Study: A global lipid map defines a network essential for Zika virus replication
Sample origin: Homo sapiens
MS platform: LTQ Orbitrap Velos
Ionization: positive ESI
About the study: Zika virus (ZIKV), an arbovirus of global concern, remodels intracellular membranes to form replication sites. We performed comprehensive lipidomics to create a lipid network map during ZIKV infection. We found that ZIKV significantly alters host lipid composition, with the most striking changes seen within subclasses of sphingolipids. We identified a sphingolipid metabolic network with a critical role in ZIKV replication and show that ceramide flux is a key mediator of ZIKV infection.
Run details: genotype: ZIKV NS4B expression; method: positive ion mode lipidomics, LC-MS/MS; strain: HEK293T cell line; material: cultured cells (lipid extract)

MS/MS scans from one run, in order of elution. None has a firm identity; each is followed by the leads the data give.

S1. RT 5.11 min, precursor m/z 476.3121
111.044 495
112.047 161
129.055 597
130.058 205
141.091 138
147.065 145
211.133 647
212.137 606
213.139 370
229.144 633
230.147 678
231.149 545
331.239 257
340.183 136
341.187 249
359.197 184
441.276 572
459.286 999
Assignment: Tentative composition C24H44NO8+. The selected precursor is its M+2 isotope peak.

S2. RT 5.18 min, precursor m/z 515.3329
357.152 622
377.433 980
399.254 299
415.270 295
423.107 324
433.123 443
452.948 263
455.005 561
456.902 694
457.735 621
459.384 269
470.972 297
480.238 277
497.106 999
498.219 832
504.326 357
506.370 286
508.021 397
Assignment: Composition C26H47N2O8+; not identified further. This ion alone may not settle the call. Much of the strong signal is not assigned to this ion.

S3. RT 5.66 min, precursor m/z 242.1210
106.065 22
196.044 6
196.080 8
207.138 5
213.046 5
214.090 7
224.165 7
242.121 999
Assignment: Tentative composition C12H20NO2S+.
Annotated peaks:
  242.121 = C12H20NO2S+ precursor
  214.090 = C10H16NO2S+ (loss of C2H4)
  196.080 = C10H14NOS+ (loss of C2H6O)
  106.065 = C7H8N+

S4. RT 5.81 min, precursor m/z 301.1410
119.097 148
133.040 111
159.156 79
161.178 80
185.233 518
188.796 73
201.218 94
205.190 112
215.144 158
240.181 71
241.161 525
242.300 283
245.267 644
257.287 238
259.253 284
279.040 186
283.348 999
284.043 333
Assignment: Composition C16H22NaO4+; not identified further. This ion alone may not settle the call. Much of the strong signal is not assigned to this ion.

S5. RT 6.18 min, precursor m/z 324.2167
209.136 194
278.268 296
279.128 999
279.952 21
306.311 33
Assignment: Tentative composition C18H30NO4+. Much of the strong signal is not assigned to this ion.

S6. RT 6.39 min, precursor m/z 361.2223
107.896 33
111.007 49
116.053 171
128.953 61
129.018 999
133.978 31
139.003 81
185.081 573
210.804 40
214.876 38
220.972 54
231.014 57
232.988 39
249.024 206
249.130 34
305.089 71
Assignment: Likely Tributyl citrate, CCCCOC(=O)CC(O)(CC(=O)OCCCC)C(=O)OCCCC (C18H32O7, [M+H]+). Class: Carboxylic acids and derivatives.
Candidates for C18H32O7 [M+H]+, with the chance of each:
  Tributyl citrate, CCCCOC(=O)CC(O)(CC(=O)OCCCC)C(=O)OCCCC, p=88%
  other, p=12%
Annotated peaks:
  185.081 = C9H13O4+
  129.018 = C5H5O4+
  111.007 = C5H3O3+

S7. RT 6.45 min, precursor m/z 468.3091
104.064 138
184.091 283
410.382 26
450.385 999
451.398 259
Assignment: Composition C22H47NO7P+; not identified further. A better scan would help confirm this. Much of the strong signal is not assigned to this ion.

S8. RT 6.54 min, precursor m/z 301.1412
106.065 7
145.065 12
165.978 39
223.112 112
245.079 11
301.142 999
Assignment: Ion C16H22NaO4+, likely [M+Na]+ of C16H22O4; structure open.
Candidates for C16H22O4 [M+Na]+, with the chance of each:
  Dibutyl phthalate, CCCCOC(=O)c1ccccc1C(=O)OCCCC, p=18%
  other, p=82%
Annotated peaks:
  301.142 = C16H22NaO4+ precursor
  245.079 = C12H14NaO4+ (loss of C4H8)
  223.112 = C16H15O+ (loss of H7NaO3)
  145.065 = C10H9O+

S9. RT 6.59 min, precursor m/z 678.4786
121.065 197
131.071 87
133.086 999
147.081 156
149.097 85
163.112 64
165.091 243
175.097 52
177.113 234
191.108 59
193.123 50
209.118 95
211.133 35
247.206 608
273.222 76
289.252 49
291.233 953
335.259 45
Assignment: Tentatively CCCCCCCCCc1ccc(OCCOCCOCCOCCOCCOCCOCCOCCOCCOCCO)cc1 or a related isomer (C35H64O11, [M+NH4]+). Class: Phenol ethers.
Candidates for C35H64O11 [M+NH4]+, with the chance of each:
  CCCCCCCCCc1ccc(OCCOCCOCCOCCOCCOCCOCCOCCOCCOCCO)cc1, p=34%
  CC(C)CC(C)CC(C)c1ccc(OCCOCCOCCOCCOCCOCCOCCOCCOCCOCCO)cc1, p=6%
  CCC(C)CCC(CC)c1ccc(OCCOCCOCCOCCOCCOCCOCCOCCOCCOCCO)cc1, p=6%
  CCCCCCC(C)(C)c1ccc(OCCOCCOCCOCCOCCOCCOCCOCCOCCOCCO)cc1, p=4%
  CC(C)CCCCCCc1ccc(OCCOCCOCCOCCOCCOCCOCCOCCOCCOCCO)cc1, p=3%
  other, p=47%
Annotated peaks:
  335.259 = C21H35O3+
  291.233 = C19H31O2+
  289.252 = C20H33O+
  273.222 = C19H29O+
  247.206 = C17H27O+
  209.118 = C12H17O3+
  193.123 = C12H17O2+
  191.108 = C12H15O2+
  177.113 = C8H17O4+
  175.097 = C8H15O4+
  165.091 = C10H13O2+
  163.112 = C11H15O+
  149.097 = C10H13O+
  147.081 = C10H11O+
  133.086 = C6H13O3+
  131.071 = C6H11O3+
  121.065 = C8H9O+

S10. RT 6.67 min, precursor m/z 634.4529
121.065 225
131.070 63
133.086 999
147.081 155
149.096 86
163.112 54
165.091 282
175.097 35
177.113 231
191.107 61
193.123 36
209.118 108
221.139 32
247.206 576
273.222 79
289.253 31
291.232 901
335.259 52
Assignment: Tentatively Nonoxynol-9, CCCCCCCCCc1ccc(OCCOCCOCCOCCOCCOCCOCCOCCOCCO)cc1 (C33H60O10, [M+NH4]+). Class: Phenol ethers.
Candidates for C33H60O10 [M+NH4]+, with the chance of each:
  Nonoxynol-9, CCCCCCCCCc1ccc(OCCOCCOCCOCCOCCOCCOCCOCCOCCO)cc1, p=52%
  CCC(C)CCC(CC)c1ccc(OCCOCCOCCOCCOCCOCCOCCOCCOCCO)cc1, p=7%
  CCC(C)CC(C)(CC)c1ccc(OCCOCCOCCOCCOCCOCCOCCOCCOCCO)cc1, p=6%
  CCCCCCC(C)(C)c1ccc(OCCOCCOCCOCCOCCOCCOCCOCCOCCO)cc1, p=5%
  other, p=30%
Annotated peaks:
  335.259 = C21H35O3+
  291.232 = C19H31O2+
  273.222 = C19H29O+
  247.206 = C17H27O+
  209.118 = C12H17O3+
  191.107 = C12H15O2+
  177.113 = C8H17O4+
  165.091 = C10H13O2+
  163.112 = C11H15O+
  149.096 = C10H13O+
  147.081 = C10H11O+
  133.086 = C6H13O3+
  131.070 = C6H11O3+
  121.065 = C8H9O+

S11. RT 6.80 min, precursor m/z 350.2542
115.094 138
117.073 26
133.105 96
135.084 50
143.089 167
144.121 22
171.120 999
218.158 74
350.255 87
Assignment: Candidate ion formulas, none certain: C18H40NOS2+ (83% of fragment height). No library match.

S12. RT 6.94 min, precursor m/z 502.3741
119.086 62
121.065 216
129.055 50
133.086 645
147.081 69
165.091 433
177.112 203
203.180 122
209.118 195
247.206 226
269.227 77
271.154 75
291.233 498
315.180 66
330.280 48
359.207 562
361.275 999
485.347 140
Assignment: Composition C27H52NO7+; not identified further.
Annotated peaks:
  485.347 = C27H49O7+ (loss of NH3)
  359.207 = C18H31O7+
  315.180 = C16H27O6+
  271.154 = C14H23O5+
  269.227 = C20H29+
  247.206 = C17H27O+
  209.118 = C12H17O3+
  203.180 = C15H23+
  165.091 = C10H13O2+
  147.081 = C10H11O+
  129.055 = C6H9O3+
  121.065 = C8H9O+
  119.086 = C9H11+

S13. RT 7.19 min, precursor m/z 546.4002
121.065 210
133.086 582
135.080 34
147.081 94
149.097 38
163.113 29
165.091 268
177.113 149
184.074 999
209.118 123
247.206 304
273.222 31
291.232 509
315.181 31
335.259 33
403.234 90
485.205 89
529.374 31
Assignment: Low-mass fragments fit 165.091 C10H13O2+, 133.086 C6H13O3+, 121.065 C8H9O+. Formula: undetermined. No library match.

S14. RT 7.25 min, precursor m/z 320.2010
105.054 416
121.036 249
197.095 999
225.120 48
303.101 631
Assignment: Composition C22H26NO+; not identified further. A better scan would help confirm this. Much of the strong signal is not assigned to this ion.

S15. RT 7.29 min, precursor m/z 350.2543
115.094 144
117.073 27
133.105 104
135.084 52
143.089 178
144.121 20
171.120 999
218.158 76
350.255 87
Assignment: Candidate ion formulas, none certain: C18H40NOS2+ (83% of fragment height). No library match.

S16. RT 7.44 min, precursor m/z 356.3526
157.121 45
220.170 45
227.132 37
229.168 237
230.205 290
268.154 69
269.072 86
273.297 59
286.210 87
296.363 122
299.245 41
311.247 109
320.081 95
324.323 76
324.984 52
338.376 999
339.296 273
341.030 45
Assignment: Tentative composition C22H46NO2+.

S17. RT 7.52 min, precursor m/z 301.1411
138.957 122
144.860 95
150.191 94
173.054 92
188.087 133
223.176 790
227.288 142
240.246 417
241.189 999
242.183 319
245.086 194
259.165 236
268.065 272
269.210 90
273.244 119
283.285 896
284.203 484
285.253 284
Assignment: Composition C16H22NaO4+; not identified further. This ion alone may not settle the call. Much of the strong signal is not assigned to this ion.

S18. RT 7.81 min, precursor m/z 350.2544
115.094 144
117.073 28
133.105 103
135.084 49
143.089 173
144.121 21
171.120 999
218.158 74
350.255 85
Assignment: Candidate ion formulas, none certain: C18H40NOS2+ (83% of fragment height). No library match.

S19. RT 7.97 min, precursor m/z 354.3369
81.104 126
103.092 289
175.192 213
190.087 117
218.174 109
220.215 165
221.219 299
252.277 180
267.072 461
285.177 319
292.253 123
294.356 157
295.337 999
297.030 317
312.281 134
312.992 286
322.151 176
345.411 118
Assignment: Tentative composition C22H44NO2+.

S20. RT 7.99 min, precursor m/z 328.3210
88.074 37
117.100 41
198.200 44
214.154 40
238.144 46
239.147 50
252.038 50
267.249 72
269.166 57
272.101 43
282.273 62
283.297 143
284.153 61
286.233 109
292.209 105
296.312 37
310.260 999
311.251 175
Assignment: Tentative composition C20H42NO2+.

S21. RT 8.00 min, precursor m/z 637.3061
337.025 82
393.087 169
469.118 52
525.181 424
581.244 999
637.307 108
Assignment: Tentative composition C33H51O8P2+. This ion alone may not settle the call.
Annotated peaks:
  637.307 = C33H51O8P2+ precursor
  581.244 = C29H43O8P2+ (loss of C4H8)
  525.181 = C25H35O8P2+
  469.118 = C21H27O8P2+
  393.087 = C15H23O8P2+
  337.025 = C11H15O8P2+

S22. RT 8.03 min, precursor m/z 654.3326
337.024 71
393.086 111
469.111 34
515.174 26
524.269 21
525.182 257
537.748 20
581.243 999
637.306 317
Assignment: Tentative composition C33H54NO8P2+.
Candidates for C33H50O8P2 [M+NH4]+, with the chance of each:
  CC(C)(C)c1ccc(OP2(=O)OCC3(CO2)COP(=O)(Oc2ccc(C(C)(C)C)cc2C(C)(C)C)OC3)c(C(C)(C)C)c1, p=33%
  other, p=67%
Annotated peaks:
  637.306 = C33H51O8P2+ (loss of NH3)
  581.243 = C29H43O8P2+ (loss of C4H11N)
  525.182 = C25H35O8P2+
  393.086 = C15H23O8P2+
  337.024 = C11H15O8P2+

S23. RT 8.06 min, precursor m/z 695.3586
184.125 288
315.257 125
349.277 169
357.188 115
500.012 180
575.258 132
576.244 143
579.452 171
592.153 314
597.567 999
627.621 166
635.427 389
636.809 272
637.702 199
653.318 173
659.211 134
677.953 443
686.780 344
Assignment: Tentative composition C35H57N2O8P2+. This ion alone may not settle the call. Much of the strong signal is not assigned to this ion.

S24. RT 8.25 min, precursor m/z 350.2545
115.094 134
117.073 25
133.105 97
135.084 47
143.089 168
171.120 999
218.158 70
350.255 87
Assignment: Candidate ion formulas, none certain: C18H40NOS2+ (83% of fragment height). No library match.

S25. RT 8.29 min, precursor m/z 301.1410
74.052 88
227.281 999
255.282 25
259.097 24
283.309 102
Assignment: Composition C16H22NaO4+; not identified further. This ion alone may not settle the call. Much of the strong signal is not assigned to this ion.
